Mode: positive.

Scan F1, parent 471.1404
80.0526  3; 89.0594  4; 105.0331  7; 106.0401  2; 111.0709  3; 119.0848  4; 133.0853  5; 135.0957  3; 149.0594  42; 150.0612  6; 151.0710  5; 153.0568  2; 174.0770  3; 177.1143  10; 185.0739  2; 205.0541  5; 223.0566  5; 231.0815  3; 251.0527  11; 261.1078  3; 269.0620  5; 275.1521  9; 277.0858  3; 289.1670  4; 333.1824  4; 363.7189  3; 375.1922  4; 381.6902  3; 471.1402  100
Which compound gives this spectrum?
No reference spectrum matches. No confident formula. Small ions: 119.0848 C9H11+, 89.0594 C4H9O2+. Elutes at 442 s.

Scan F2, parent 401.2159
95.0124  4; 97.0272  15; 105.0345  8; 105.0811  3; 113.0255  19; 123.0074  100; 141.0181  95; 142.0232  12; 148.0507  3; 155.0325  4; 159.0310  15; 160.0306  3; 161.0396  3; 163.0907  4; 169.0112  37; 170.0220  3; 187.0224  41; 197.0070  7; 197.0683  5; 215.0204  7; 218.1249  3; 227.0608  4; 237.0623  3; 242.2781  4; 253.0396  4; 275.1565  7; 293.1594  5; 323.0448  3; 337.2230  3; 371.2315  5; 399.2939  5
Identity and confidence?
Ion C20H33O8+, likely [M+H]+ of C20H32O8; structure open. Elutes at 442 s.
Peak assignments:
  m/z 95.0124 C5H3O2+
  m/z 97.0272 C5H5O2+
  m/z 141.0181 C6H5O4+
  m/z 155.0325 C7H7O4+
  m/z 187.0224 C7H7O6+
  m/z 197.0070 C8H5O6+
  m/z 293.1594 C13H25O7+

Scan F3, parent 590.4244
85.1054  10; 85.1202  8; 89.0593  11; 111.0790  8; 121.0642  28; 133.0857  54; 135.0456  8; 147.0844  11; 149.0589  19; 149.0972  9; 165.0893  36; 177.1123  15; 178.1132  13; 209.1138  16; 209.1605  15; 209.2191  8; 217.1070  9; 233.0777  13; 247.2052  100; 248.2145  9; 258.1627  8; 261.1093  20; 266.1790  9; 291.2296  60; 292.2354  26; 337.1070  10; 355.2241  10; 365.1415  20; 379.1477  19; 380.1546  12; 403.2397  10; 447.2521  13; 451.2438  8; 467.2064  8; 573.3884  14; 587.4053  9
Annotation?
Tentatively CCCCCCCCCc1ccc(OCCOCCOCCOCCOCCOCCOCCOCCO)cc1 (C31H56O9, [M+NH4]+). Elutes at 444 s.
Chance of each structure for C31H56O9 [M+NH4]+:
  63% CCCCCCCCCc1ccc(OCCOCCOCCOCCOCCOCCOCCOCCO)cc1
  5% CCCCCCCCCc1ccccc1OCCOCCOCCOCCOCCOCCOCCOCCO
  4% CCCCCCC(C)(C)c1ccc(OCCOCCOCCOCCOCCOCCOCCOCCO)cc1
  3% CC(C)CCCCCCc1cccc(OCCOCCOCCOCCOCCOCCOCCOCCO)c1
  25% other
Peak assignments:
  m/z 121.0642 C8H9O+
  m/z 149.0589 C9H9O2+
  m/z 217.1070 C10H17O5+
  m/z 247.2052 C17H27O+
  m/z 291.2296 C19H31O2+

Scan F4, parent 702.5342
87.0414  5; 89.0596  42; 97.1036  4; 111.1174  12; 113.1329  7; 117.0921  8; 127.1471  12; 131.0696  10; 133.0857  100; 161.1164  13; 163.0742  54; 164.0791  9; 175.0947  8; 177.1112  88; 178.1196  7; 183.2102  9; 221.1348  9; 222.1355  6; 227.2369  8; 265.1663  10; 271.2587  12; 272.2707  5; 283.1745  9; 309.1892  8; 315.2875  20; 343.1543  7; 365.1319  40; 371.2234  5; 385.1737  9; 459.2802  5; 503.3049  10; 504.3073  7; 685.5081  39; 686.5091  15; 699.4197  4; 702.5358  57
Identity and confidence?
Ion C35H76NO12+, likely [M+NH4]+ of C35H72O12; structure open. Likely class: Organooxygen compounds. Elutes at 444 s.
Chance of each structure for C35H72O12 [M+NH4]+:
  20% CCCCCCCCCCCCCOCCOCCOCCOCCOCCOCCOCCOCCOCCOCCOCCO
  4% CC(C)CCCCCCCCCCOCCOCCOCCOCCOCCOCCOCCOCCOCCOCCOCCO
  76% other
Peak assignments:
  m/z 89.0596 C4H9O2+
  m/z 111.1174 C8H15+
  m/z 113.1329 C8H17+
  m/z 127.1471 C9H19+
  m/z 131.0696 C6H11O3+
  m/z 133.0857 C6H13O3+
  m/z 161.1164 C8H17O3+
  m/z 163.0742 C10H11O2+
  m/z 177.1112 C8H17O4+
  m/z 183.2102 C13H27+
  m/z 227.2369 C15H31O+
  m/z 265.1663 C15H23NO3+•
  m/z 283.1745 C12H27O7+
  m/z 309.1892 C14H29O7+
  m/z 315.2875 C19H39O3+
  m/z 459.2802 C20H43O11+
  m/z 503.3049 C22H47O12+
  m/z 685.5081 C35H73O12+ loss of NH3
  m/z 702.5358 precursor

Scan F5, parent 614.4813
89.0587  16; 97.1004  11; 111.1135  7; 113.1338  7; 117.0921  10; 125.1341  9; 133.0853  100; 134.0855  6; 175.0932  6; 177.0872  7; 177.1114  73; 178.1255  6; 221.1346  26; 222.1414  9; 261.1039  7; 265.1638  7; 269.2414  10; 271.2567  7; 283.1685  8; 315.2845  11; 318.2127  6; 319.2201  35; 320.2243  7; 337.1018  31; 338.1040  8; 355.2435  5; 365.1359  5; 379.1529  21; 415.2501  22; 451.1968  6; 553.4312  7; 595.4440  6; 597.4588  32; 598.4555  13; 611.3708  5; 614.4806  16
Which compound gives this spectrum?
Ion C31H68NO10+, likely [M+NH4]+ of C31H64O10; structure open. A better scan would help confirm this. Elutes at 444 s.
Peak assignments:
  m/z 89.0587 C4H9O2+
  m/z 97.1004 C7H13+
  m/z 133.0853 C6H13O3+
  m/z 177.1114 C8H17O4+
  m/z 265.1638 C12H25O6+
  m/z 283.1685 C19H23O2+
  m/z 553.4312 C29H61O9+ loss of C2H7NO
  m/z 614.4806 precursor

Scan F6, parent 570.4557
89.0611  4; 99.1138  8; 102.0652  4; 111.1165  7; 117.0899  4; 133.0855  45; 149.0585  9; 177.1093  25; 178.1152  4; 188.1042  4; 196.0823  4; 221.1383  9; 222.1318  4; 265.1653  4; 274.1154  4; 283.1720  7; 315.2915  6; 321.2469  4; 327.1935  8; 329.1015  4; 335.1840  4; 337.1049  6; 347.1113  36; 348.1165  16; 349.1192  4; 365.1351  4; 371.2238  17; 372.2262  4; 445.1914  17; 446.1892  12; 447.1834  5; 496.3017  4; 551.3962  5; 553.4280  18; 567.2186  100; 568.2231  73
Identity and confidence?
Best ion formula, uncertain: C29H64NO9+. A better scan would help confirm this. Much of the strong signal is not assigned to this ion. Elutes at 445 s.

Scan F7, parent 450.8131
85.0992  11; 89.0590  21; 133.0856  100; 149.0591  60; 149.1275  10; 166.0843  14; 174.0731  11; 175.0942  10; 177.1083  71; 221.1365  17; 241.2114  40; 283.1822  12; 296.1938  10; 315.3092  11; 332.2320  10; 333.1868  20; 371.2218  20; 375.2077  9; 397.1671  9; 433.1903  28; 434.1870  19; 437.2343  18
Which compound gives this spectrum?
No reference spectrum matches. No confident formula. Small ions: 149.1275 C6H17N2O2+, 133.0856 C6H13O3+, 89.0590 C4H9O2+. Elutes at 445 s.

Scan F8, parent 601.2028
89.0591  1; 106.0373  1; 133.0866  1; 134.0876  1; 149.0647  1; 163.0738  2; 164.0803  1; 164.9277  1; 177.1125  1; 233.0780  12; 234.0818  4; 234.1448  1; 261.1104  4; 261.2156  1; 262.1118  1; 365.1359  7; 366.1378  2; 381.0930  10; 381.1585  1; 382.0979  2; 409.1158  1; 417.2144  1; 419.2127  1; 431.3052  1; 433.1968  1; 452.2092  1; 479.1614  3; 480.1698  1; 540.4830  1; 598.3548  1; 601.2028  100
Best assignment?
Best ion formula, uncertain: C32H34NaO10+. A better scan would help confirm this. Elutes at 446 s.
Peak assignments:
  m/z 89.0591 C4H9O2+
  m/z 177.1125 C8H17O4+
  m/z 233.0780 C11H14NaO4+
  m/z 261.1104 C15H17O4+
  m/z 381.0930 C19H18NaO7+
  m/z 433.1968 C25H30NaO5+
  m/z 601.2028 precursor

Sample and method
Organism: Homo sapiens
MS platform: maXis
Study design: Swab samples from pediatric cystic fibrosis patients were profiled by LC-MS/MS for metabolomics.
Method: maXis LC-MS/MS
Clinical group: pediatric cystic fibrosis
Project: Pediatric CF samples
